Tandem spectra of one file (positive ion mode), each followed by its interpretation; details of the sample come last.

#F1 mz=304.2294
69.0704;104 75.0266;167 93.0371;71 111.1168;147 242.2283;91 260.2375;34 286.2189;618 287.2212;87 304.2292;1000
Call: Neutral losses: H2O to 286.2189. Low-mass fragments fit 111.1168 C8H15+, 69.0704 C5H9+. Candidate ion formulas, none certain: C16H34NO2S+, score 0.47. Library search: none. Retention 11.6 min.

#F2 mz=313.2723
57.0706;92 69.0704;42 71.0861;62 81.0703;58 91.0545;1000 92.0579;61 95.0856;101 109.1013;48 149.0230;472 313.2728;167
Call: A weak lead: MG 16:0, C19H38O4, [M+H-H2O]+. Confidence 0.57. Retention 11.6 min.

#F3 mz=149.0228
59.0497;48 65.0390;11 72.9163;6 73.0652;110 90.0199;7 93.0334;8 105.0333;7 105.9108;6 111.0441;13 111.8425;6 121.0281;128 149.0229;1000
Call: Neutral losses: CO to 121.0281. Ion formula C8H5O3+; adduct and structure open. May be an in-source fragment. Retention 11.7 min.

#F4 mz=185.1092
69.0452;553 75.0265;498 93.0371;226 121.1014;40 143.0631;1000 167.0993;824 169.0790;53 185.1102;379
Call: Neutral losses: H2O to 167.0993, C3H6 to 143.0631. Low-mass fragments fit 69.0452 C3H5N2+. No formula scored well. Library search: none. Retention 11.7 min.

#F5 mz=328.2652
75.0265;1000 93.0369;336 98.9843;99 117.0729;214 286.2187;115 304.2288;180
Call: Neutral losses: C3H6 to 286.2187. Candidate ion formulas, none certain: C19H38NOS+, score 0.47. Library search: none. Retention 11.7 min.

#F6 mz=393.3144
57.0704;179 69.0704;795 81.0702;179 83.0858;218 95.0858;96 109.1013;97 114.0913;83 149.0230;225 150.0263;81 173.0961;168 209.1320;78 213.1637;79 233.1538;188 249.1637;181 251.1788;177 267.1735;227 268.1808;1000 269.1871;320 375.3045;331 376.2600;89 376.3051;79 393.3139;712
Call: Neutral losses: H2O to 375.3045. Ion formula C28H41O+; adduct and structure open. This scan alone may not settle the call. Confidence 0.95. Retention 11.8 min.

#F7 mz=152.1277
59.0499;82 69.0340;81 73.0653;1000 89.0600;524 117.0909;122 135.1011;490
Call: Neutral losses: NH3 to 135.1011, H2O + NH3 to 117.0909. Likely 2-(2-Ethoxyethoxy)ethanol, CCOCCOCCO (C6H14O3, [M+NH4]+). Confidence 0.81. Retention 11.9 min.
Ranked candidates for C6H14O3 [M+NH4]+: 2-(2-Ethoxyethoxy)ethanol, CCOCCOCCO 0.81 | other 0.19

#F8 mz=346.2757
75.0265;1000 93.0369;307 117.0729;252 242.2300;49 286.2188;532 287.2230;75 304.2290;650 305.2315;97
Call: Neutral losses: C3H6 to 304.2290. Candidate ion formulas, none certain: C19H40NO2S+, score 0.18. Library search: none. Retention 11.9 min.

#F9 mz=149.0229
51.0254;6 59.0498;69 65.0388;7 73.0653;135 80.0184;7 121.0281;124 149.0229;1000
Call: Neutral losses: CO to 121.0281. Ion formula C8H5O3+; adduct and structure open. This scan alone may not settle the call. Retention 12.0 min.

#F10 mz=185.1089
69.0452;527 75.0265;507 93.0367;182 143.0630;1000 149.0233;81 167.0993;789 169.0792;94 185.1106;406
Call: Neutral losses: H2O to 167.0993, C3H6 to 143.0630. No formula scored well. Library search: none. Retention 12.0 min.

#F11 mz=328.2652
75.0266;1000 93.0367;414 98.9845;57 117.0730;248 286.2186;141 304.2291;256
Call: Neutral losses: C3H6 to 286.2186. Candidate ion formulas, none certain: C19H38NOS+, score 0.43. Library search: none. Retention 12.0 min.

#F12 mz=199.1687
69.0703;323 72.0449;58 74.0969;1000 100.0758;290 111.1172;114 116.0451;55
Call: Ion formula C12H23O2+; adduct and structure open. This scan alone may not settle the call. Some main peaks are unassigned, so the spectrum may be mixed. Retention 12.0 min.

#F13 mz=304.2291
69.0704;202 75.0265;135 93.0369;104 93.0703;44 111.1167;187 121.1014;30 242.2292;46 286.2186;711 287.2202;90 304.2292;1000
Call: Neutral losses: H2O to 286.2186. Low-mass fragments fit 111.1167 C8H15+, 93.0703 C7H9+, 69.0704 C5H9+. Candidate ion formulas, none certain: C16H34NO2S+, score 0.58. Top candidate: [M+H]+ of C16H33NO2S. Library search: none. Retention 12.1 min.

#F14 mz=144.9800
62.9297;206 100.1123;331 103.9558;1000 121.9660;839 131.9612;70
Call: Likely inorganic or metal-containing ion. Confidence 0.80. Retention 12.1 min.

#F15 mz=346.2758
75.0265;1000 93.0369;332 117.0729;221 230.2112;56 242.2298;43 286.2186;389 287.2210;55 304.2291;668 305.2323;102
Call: Neutral losses: C3H6 to 304.2291. Candidate ion formulas, none certain: C19H40NO2S+, score 0.23. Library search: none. Retention 12.1 min.

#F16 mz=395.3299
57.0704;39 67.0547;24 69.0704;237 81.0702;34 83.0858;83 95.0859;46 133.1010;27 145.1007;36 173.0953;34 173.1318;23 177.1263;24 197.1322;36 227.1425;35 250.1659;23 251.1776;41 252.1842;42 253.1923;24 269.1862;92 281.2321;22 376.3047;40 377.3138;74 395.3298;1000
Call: Fragment formulas: 95.0859 C7H11+, 83.0858 C6H11+, 69.0704 C5H9+, 57.0704 C4H9+. Tentative composition C28H43O+. Confidence 0.86. Retention 12.1 min.
Ranked candidates: Cerevisterol, CC(C)C(C)C=CC(C)C1CCC2C3=CC(O)C4(O)CC(O)CCC4(C)C3CCC21C as [M+H-2H2O]+ 0.30 | CC(C)=CCCC(C)C1CC=C2C3=C(CCC21C)C1(C)C(C)CC(=O)CC1CC3 as [M+H]+ 0.05 | CC(C)=CCCC(C)C1CC=C2C3=C(CCC21C)C1(C)CC(C)C(=O)CC1CC3 as [M+H]+ 0.03 | COC1=Cc2ccc3c(c2CC1)CCC1(C)C3CCC1C(C)CCC(C)C(C)C as [M+H]+ 0.03 | other 0.59

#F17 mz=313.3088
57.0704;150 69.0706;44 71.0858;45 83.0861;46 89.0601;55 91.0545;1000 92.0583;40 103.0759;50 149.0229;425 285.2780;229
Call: Neutral losses: C2H4 to 285.2780. Main product ions: 285.2780 C18H37O2+, 57.0704 C4H9+. C20H41O2+; most likely C20H40O2 as [M+H]+. No structure assigned. Retention 12.1 min.

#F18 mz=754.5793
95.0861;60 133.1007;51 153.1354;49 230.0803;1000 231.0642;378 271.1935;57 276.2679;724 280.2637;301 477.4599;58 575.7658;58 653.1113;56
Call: Assigned ions: 276.2679 C19H34N+, 231.0642 C13H11O4+, 230.0803 C13H12NO3+. Tentative composition C43H80NO9+. Confidence 0.82. Retention 12.2 min.

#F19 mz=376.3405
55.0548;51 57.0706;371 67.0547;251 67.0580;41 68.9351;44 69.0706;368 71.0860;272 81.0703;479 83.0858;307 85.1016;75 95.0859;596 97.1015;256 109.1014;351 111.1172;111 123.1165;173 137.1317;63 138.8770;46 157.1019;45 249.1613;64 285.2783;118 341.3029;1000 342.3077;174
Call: Neutral losses: C3H9NO2 to 285.2783. Fragments: 95.0859 C7H11+, 81.0703 C6H9+. A weak lead: MG 18:0, C21H42O4, [M+NH4]+. Confidence 0.52. Retention 12.2 min.

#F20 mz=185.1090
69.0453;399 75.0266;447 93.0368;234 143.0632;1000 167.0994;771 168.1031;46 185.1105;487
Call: Neutral losses: H2O to 167.0994, C3H6 to 143.0632. No formula scored well. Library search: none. Retention 12.2 min.

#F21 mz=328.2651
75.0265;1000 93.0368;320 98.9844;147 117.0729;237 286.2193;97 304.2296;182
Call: Candidate ion formulas, none certain: C19H38NOS+, score 0.44. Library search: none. Retention 12.2 min.

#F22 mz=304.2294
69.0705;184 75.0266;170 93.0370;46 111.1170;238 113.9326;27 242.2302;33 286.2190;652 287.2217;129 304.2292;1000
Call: Neutral losses: H2O to 286.2190. Low-mass fragments fit 111.1170 C8H15+, 69.0705 C5H9+. Candidate ion formulas, none certain: C16H34NO2S+, score 0.53. Top candidate: [M+H]+ of C16H33NO2S. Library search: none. Retention 12.2 min.

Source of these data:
Organisms in the study include: Bacteria, Fungi
Mass spectrometer: Q Exactive Plus
Study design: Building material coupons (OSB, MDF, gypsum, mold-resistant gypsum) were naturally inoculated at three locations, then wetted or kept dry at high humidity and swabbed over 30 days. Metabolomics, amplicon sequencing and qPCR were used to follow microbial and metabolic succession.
Material: building material coupon swab
Setting: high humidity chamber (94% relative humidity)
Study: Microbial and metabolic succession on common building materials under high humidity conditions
Tags: metabolomics, built environment
